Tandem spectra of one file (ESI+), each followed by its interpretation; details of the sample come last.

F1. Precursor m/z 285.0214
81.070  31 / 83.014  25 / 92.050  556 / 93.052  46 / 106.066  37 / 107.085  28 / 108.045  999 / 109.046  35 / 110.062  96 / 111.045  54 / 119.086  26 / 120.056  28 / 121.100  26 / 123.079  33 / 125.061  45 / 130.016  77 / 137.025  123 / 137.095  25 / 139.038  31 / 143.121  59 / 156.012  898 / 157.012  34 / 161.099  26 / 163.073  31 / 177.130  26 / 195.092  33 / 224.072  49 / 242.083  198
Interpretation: [M+H]+ of C10H9ClN4O2S, probably Sulfachloropyridazine, Nc1ccc(S(=O)(=O)Nc2ccc(Cl)nn2)cc1. Likely class: Benzene and substituted derivatives. Estimated probability 0.86. Eluted at 2.8 min.
Peaks:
- 92.050 = C6H6N+
- 108.045 = C6H6NO+
- 111.045 = C6H7O2+
- 125.061 = C7H9O2+
- 156.012 = C6H6NO2S+
Possible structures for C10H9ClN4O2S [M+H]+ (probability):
- Sulfachloropyridazine, Nc1ccc(S(=O)(=O)Nc2ccc(Cl)nn2)cc1, p=86%
- Sulfaclozine, Nc1ccc(S(=O)(=O)Nc2cncc(Cl)n2)cc1, p=4%
- something else, p=10%

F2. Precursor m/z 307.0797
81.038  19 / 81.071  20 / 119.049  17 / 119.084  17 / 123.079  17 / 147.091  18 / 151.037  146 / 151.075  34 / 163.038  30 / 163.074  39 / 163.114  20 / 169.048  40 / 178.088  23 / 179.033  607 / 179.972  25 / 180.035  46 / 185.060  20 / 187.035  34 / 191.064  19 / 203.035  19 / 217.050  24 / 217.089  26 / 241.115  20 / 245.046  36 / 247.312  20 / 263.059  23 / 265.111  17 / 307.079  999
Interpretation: Ion formula probably C13H16NaO7+. Estimated probability 0.59. Eluted at 2.5 min.
Peaks:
- 151.037 = C6H8NaO3+
- 151.075 = C9H11O2+
- 163.074 = C8H12NaO2+
- 169.048 = C6H10NaO4+
- 179.033 = C7H8NaO4+
- 217.050 = C12H9O4+ loss of CH7NaO3
- 307.079 = precursor

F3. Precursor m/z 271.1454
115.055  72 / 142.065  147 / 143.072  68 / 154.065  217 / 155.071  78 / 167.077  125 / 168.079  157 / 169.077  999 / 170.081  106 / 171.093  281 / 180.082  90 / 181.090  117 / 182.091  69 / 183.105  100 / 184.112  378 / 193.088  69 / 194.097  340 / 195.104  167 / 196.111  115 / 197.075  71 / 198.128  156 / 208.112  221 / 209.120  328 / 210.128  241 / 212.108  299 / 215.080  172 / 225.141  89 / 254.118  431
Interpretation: Likely calcium adduct ion: CaC10H23N4O2+. Estimated probability 0.57. Eluted at 3.0 min.

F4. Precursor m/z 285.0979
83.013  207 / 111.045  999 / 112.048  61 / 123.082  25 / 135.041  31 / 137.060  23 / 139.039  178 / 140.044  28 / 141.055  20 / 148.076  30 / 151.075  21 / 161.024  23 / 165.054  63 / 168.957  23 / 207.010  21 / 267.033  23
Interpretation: C13H17O7+; most likely C13H16O7 as [M+H]+. No structure assigned. Estimated probability 0.84. Eluted at 2.5 min.
Peaks:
- 83.013 = C4H3O2+
- 111.045 = C6H7O2+
- 139.039 = C7H7O3+

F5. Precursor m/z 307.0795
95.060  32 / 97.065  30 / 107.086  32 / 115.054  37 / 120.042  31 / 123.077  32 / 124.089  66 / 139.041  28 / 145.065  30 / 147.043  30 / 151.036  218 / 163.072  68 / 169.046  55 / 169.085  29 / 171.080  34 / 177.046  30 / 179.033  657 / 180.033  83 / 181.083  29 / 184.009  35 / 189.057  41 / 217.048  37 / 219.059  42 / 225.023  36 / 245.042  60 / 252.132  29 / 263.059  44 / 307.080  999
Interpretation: Ion formula probably C13H16NaO7+. Estimated probability 0.75. Eluted at 2.5 min.
Peaks:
- 97.065 = C6H9O+
- 107.086 = C8H11+
- 115.054 = C9H7+
- 145.065 = C10H9O+
- 147.043 = C7H8NaO2+
- 151.036 = C6H8NaO3+
- 179.033 = C7H8NaO4+
- 217.048 = C10H10NaO4+ loss of C3H6O3
- 245.042 = C11H10NaO5+ loss of C2H6O2
- 307.080 = precursor

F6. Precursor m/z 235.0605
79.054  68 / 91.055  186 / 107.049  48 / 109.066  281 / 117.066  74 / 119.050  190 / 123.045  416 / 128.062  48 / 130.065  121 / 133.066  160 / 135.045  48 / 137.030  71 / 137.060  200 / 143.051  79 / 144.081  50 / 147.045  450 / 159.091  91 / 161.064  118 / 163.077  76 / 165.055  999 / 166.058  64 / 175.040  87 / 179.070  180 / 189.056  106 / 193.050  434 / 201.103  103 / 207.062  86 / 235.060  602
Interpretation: C12H11O5+; most likely C12H10O5 as [M+H]+. No structure assigned. Estimated probability 0.71. Eluted at 3.2 min.
Peaks:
- 79.054 = C6H7+
- 91.055 = C7H7+
- 107.049 = C7H7O+
- 119.050 = C8H7O+
- 133.066 = C9H9O+
- 135.045 = C8H7O2+
- 137.060 = C8H9O2+ loss of C4H2O3
- 147.045 = C9H7O2+ loss of C3H4O3
- 163.077 = C10H11O2+ loss of C2O3
- 165.055 = C9H9O3+ loss of C3H2O2
- 175.040 = C10H7O3+ loss of C2H4O2
- 179.070 = C10H11O3+ loss of C2O2
- 189.056 = C11H9O3+ loss of CH2O2
- 193.050 = C10H9O4+ loss of C2H2O
- 235.060 = precursor
Possible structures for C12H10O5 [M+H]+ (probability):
- Phloroglucide, Oc1cc(O)cc(-c2c(O)cc(O)cc2O)c1, p=12%
- 6-[(3,5-dihydroxyphenyl)methyl]-4-hydroxypyran-2-one, O=c1cc(O)cc(Cc2cc(O)cc(O)c2)o1, p=4%
- O=C1CCc2c(cc(O)c3c2OC(=O)CC3)O1, p=4%
- something else, p=80%

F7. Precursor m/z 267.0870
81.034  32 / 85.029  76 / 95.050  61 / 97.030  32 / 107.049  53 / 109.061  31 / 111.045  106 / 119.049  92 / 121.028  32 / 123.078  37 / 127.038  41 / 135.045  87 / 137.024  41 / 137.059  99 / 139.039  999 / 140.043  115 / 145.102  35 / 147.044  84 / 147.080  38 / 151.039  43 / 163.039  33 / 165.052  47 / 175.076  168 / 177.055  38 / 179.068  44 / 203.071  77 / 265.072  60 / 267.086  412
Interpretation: C13H15O6+; most likely C13H14O6 as [M+H]+. No structure assigned. Estimated probability 0.81. Eluted at 2.5 min.
Peaks:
- 85.029 = C4H5O2+
- 95.050 = C6H7O+
- 107.049 = C7H7O+
- 111.045 = C6H7O2+
- 119.049 = C8H7O+
- 135.045 = C8H7O2+
- 137.024 = C7H5O3+
- 139.039 = C7H7O3+
- 147.044 = C9H7O2+
- 151.039 = C8H7O3+
- 175.076 = C11H11O2+ loss of C2H4O4
- 203.071 = C12H11O3+ loss of CH2O2 + H2O
- 267.086 = precursor

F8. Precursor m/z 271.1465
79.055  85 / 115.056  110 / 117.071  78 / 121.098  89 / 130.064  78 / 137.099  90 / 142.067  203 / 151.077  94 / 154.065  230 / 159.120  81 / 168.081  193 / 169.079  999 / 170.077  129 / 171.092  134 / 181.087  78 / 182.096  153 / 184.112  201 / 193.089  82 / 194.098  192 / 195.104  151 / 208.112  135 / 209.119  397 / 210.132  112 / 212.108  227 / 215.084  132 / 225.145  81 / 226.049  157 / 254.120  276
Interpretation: Likely calcium adduct ion: CaC10H23N4O2+. Estimated probability 0.57. Eluted at 3.1 min.

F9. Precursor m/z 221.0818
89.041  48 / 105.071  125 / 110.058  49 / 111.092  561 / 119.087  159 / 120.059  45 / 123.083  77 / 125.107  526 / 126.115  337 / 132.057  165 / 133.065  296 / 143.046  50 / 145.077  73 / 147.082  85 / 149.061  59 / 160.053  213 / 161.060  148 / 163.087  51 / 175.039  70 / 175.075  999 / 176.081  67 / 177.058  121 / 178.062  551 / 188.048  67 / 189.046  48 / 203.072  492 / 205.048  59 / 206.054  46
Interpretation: C12H13O4+; most likely C12H12O4 as [M+H]+. No structure assigned. This scan alone may not settle the call. Estimated probability 0.90. Eluted at 2.7 min.
Peaks:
- 105.071 = C8H9+
- 132.057 = C9H8O+•
- 133.065 = C9H9O+ loss of C3H4O3
- 147.082 = C10H11O+ loss of C2H2O3
- 149.061 = C9H9O2+ loss of C3H4O2
- 160.053 = C10H8O2+•
- 161.060 = C10H9O2+ loss of C2H4O2
- 175.039 = C10H7O3+ loss of C2H6O
- 175.075 = C11H11O2+ loss of CH2O2
- 203.072 = C12H11O3+ loss of H2O
Possible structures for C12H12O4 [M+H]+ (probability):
- Eugenitin, COc1cc2oc(C)cc(=O)c2c(O)c1C, p=20%
- Isoeugenitin, COc1cc(O)c2c(=O)cc(C)oc2c1C, p=4%
- 7-hydroxy-5-methoxy-2,3-dimethylchromone, COc1cc(O)cc2oc(C)c(C)c(=O)c12, p=3%
- something else, p=73%

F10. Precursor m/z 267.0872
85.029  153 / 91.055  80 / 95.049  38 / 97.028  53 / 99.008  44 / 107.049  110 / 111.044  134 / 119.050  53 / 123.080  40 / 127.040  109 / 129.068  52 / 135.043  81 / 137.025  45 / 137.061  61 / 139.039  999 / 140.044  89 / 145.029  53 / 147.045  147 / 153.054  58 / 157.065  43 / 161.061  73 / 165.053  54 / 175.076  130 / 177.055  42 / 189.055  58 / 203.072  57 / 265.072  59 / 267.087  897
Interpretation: C13H15O6+; most likely C13H14O6 as [M+H]+. No structure assigned. Estimated probability 0.81. Eluted at 2.5 min.
Peaks:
- 85.029 = C4H5O2+
- 91.055 = C7H7+
- 97.028 = C5H5O2+
- 99.008 = C4H3O3+
- 107.049 = C7H7O+
- 111.044 = C6H7O2+
- 119.050 = C8H7O+
- 127.040 = C6H7O3+
- 137.061 = C8H9O2+
- 139.039 = C7H7O3+
- 145.029 = C9H5O2+
- 147.045 = C9H7O2+
- 157.065 = C11H9O+
- 161.061 = C10H9O2+
- 175.076 = C11H11O2+ loss of C2H4O4
- 177.055 = C10H9O3+ loss of C3H6O3
- 189.055 = C11H9O3+ loss of C2H6O3
- 203.072 = C12H11O3+ loss of CH2O2 + H2O
- 267.087 = precursor

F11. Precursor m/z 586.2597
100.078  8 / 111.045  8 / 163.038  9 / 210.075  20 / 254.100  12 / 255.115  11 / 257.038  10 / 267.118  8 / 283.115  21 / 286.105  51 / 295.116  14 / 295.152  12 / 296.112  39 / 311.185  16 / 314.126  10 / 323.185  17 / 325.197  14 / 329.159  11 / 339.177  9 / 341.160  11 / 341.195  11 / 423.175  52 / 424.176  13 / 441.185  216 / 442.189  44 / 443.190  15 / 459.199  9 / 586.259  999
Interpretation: Tentative formulas, best first: C30H40N3O7S+ (92% of fragment height). Eluted at 3.1 min.

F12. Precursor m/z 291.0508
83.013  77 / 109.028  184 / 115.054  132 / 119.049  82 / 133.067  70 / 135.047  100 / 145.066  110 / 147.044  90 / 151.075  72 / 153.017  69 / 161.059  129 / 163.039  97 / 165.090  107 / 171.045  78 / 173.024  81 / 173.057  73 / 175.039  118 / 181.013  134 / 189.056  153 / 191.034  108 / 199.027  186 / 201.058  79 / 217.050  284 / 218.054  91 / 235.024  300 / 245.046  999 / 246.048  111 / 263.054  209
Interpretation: C14H11O7+; most likely C14H10O7 as [M+H]+. No structure assigned. Estimated probability 0.86. Eluted at 2.5 min.
Peaks:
- 83.013 = C4H3O2+
- 109.028 = C6H5O2+
- 119.049 = C8H7O+
- 145.066 = C10H9O+
- 147.044 = C9H7O2+
- 161.059 = C10H9O2+
- 163.039 = C9H7O3+
- 171.045 = C11H7O2+
- 175.039 = C10H7O3+
- 189.056 = C11H9O3+
- 191.034 = C10H7O4+
- 217.050 = C12H9O4+ loss of C2H2O3
- 235.024 = C11H7O6+ loss of C3H4O
- 245.046 = C13H9O5+ loss of CH2O2

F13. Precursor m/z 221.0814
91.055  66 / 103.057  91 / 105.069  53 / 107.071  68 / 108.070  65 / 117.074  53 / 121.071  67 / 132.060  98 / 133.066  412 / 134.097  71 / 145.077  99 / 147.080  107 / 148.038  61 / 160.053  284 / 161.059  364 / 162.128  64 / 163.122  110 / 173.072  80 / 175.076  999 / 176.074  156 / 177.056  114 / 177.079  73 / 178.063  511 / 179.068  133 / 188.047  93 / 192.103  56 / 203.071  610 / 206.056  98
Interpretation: Likely Eugenitin, COc1cc2oc(C)cc(=O)c2c(O)c1C or a close isomer (C12H12O4, [M+H]+). This scan alone may not settle the call. Estimated probability 0.73. Eluted at 2.7 min.
Peaks:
- 91.055 = C7H7+
- 105.069 = C8H9+
- 133.066 = C9H9O+ loss of C3H4O3
- 147.080 = C10H11O+ loss of C2H2O3
- 160.053 = C10H8O2+•
- 175.076 = C11H11O2+ loss of CH2O2
- 177.056 = C10H9O3+ loss of C2H4O
- 178.063 = C10H10O3+•
- 203.071 = C12H11O3+ loss of H2O
Possible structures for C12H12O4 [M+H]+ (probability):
- Eugenitin, COc1cc2oc(C)cc(=O)c2c(O)c1C, p=33%
- 2,6-dimethyl-5-methoxyl-7-hydroxylchromone, COc1c(C)c(O)cc2oc(C)cc(=O)c12, p=5%
- Isoeugenitin, COc1cc(O)c2c(=O)cc(C)oc2c1C, p=4%
- something else, p=58%

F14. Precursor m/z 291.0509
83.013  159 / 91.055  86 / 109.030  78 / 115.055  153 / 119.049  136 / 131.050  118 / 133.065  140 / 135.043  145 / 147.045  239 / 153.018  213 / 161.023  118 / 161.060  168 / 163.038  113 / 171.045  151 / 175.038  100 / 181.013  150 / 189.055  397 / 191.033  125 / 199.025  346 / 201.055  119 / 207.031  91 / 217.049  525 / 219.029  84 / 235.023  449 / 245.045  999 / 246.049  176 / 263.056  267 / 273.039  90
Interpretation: C14H11O7+; most likely C14H10O7 as [M+H]+. No structure assigned. Estimated probability 0.86. Eluted at 2.6 min.
Peaks:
- 83.013 = C4H3O2+
- 91.055 = C7H7+
- 115.055 = C9H7+
- 119.049 = C8H7O+
- 131.050 = C9H7O+
- 135.043 = C8H7O2+
- 147.045 = C9H7O2+
- 161.023 = C9H5O3+
- 161.060 = C10H9O2+
- 171.045 = C11H7O2+
- 181.013 = C8H5O5+
- 189.055 = C11H9O3+
- 199.025 = C8H7O6+ loss of C6H4O
- 201.055 = C12H9O3+ loss of C2H2O4
- 217.049 = C12H9O4+ loss of C2H2O3
- 219.029 = C11H7O5+ loss of C3H4O2
- 245.045 = C13H9O5+ loss of CH2O2
- 263.056 = C13H11O6+ loss of CO
- 273.039 = C14H9O6+ loss of H2O

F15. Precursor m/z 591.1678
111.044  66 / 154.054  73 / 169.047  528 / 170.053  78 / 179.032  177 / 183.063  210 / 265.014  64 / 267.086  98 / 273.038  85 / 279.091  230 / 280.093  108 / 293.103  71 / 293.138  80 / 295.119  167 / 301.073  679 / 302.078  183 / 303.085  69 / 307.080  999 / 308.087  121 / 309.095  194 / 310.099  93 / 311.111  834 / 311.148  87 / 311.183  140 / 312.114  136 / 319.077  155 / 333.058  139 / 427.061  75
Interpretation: Ion formula probably C26H32NaO14+. This scan alone may not settle the call. Estimated probability 0.88. Eluted at 2.5 min.
Peaks:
- 111.044 = C6H7O2+
- 169.047 = C6H10NaO4+
- 179.032 = C7H8NaO4+
- 183.063 = C7H12NaO4+
- 273.038 = C12H10NaO6+
- 293.103 = C15H17O6+
- 293.138 = C16H21O5+
- 295.119 = C15H19O6+
- 303.085 = C14H16NaO6+
- 307.080 = C13H16NaO7+
- 308.087 = C13H17NaO7+•
- 309.095 = C13H18NaO7+
- 311.111 = C13H20NaO7+
- 311.148 = C14H24NaO6+
- 333.058 = C14H14NaO8+

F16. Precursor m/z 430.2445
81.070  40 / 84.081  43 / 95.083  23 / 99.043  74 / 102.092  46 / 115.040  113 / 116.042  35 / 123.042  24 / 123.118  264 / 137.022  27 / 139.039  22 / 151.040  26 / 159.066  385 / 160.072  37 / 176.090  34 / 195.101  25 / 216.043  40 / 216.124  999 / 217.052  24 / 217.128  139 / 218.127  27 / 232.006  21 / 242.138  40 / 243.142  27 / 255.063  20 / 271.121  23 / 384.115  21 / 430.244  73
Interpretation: [M+H]+ of C21H35NO8, probably COC(=O)CCC(=O)OCCN1C(C)(C)CC(OC(=O)CCC(=O)OC)CC1(C)C. Estimated probability 0.76. Eluted at 3.0 min.
Peaks:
- 84.081 = C5H10N+ tetrahydropyridinium (piperidine type)
- 102.092 = C5H12NO+
- 123.118 = C9H15+
- 159.066 = C7H11O4+
- 216.124 = C10H18NO4+
- 430.244 = precursor
Possible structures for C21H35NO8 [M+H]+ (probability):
- COC(=O)CCC(=O)OCCN1C(C)(C)CC(OC(=O)CCC(=O)OC)CC1(C)C, p=76%
- something else, p=24%

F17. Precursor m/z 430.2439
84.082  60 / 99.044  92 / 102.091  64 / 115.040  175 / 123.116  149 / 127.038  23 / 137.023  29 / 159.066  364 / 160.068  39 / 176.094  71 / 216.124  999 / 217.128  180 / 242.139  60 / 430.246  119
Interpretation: [M+H]+ of C21H35NO8, probably COC(=O)CCC(=O)OCCN1C(C)(C)CC(OC(=O)CCC(=O)OC)CC1(C)C. Likely class: Carboxylic acids and derivatives. Estimated probability 0.77. Eluted at 2.9 min.
Peaks:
- 84.082 = C5H10N+ tetrahydropyridinium (piperidine type)
- 99.044 = C5H7O2+
- 102.091 = C5H12NO+
- 115.040 = C5H7O3+
- 159.066 = C7H11O4+
- 216.124 = C10H18NO4+
- 242.139 = C12H20NO4+
- 430.246 = precursor
Possible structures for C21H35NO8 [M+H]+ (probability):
- COC(=O)CCC(=O)OCCN1C(C)(C)CC(OC(=O)CCC(=O)OC)CC1(C)C, p=77%
- something else, p=23%

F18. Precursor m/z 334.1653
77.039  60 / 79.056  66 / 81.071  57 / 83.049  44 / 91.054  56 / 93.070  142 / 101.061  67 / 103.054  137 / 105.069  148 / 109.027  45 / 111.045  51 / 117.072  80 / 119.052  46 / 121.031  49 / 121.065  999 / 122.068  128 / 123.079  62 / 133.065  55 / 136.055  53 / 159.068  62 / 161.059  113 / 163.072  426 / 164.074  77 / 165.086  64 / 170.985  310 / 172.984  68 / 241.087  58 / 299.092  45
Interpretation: Ion formula probably C18H24NO5+. Estimated probability 0.80. Eluted at 3.0 min.
Peaks:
- 77.039 = C6H5+
- 83.049 = C5H7O+
- 91.054 = C7H7+
- 93.070 = C7H9+
- 103.054 = C8H7+
- 105.069 = C8H9+
- 111.045 = C6H7O2+
- 121.065 = C8H9O+
- 133.065 = C9H9O+
- 241.087 = C15H13O3+ loss of C3H11NO2

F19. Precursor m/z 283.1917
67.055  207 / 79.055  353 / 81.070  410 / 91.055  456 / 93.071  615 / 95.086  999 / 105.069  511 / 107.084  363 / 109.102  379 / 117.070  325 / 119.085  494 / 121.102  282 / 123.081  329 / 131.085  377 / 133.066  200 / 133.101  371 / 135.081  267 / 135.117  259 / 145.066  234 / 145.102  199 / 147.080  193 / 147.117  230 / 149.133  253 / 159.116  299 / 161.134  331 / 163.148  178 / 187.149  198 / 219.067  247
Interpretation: Ion formula probably C16H27O4+. Estimated probability 0.55. Eluted at 3.1 min.
Peaks:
- 67.055 = C5H7+
- 79.055 = C6H7+
- 81.070 = C6H9+
- 91.055 = C7H7+
- 95.086 = C7H11+
- 105.069 = C8H9+
- 109.102 = C8H13+
- 117.070 = C9H9+
- 121.102 = C9H13+
- 123.081 = C8H11O+
- 131.085 = C10H11+
- 133.066 = C9H9O+
- 133.101 = C10H13+
- 135.081 = C9H11O+
- 135.117 = C10H15+
- 145.102 = C11H13+
- 147.117 = C11H15+
- 149.133 = C11H17+
- 161.134 = C12H17+
- 163.148 = C12H19+
- 187.149 = C14H19+ loss of C2H8O4

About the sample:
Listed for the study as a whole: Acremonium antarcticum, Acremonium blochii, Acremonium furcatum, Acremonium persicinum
Mass spectrometer: impact HD
Preparation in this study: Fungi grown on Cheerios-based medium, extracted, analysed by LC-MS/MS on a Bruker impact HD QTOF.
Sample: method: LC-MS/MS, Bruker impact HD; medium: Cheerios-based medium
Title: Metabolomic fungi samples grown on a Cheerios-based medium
